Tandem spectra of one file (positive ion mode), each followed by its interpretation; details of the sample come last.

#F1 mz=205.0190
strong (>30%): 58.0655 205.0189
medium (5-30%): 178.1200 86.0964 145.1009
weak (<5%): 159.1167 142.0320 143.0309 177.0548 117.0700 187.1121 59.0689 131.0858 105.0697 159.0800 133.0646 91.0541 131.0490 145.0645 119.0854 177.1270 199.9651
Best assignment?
No annotation. Eluted at 204 s.

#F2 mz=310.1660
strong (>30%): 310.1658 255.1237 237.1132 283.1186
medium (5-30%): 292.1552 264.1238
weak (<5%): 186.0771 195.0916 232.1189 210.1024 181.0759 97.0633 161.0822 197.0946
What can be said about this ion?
C17H20N5O+; most likely C17H19N5O as [M+H]+. No structure assigned. Eluted at 205 s.
Annotated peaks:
  186.0771: C9H8N5+ (loss of C8H12O)
  195.0916: C13H11N2+ (loss of C4H9N3O)
  232.1189: C11H14N5O+ (loss of C6H6)
  237.1132: C14H13N4+ (loss of C3H7NO)
  255.1237: C14H15N4O+ (loss of C3H5N)
  264.1238: C15H14N5+ (loss of C2H6O)
  292.1552: C17H18N5+ (loss of H2O)
  310.1658: C17H20N5O+ (precursor)

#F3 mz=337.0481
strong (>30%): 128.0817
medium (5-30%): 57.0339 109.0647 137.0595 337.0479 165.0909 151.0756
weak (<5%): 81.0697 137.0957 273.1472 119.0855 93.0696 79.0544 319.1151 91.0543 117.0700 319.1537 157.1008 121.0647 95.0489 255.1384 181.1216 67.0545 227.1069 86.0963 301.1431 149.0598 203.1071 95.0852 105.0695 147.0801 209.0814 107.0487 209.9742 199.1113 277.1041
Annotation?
Fragments with one fitting formula: 151.0756 C9H11O2+, 137.0595 C8H9O2+, 128.0817 C5H10N3O+, 109.0647 C7H9O+, 57.0339 C3H5O+. Eluted at 214 s.

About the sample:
Source given for the study: environmental samples
MS platform: Q Exactive
Preparation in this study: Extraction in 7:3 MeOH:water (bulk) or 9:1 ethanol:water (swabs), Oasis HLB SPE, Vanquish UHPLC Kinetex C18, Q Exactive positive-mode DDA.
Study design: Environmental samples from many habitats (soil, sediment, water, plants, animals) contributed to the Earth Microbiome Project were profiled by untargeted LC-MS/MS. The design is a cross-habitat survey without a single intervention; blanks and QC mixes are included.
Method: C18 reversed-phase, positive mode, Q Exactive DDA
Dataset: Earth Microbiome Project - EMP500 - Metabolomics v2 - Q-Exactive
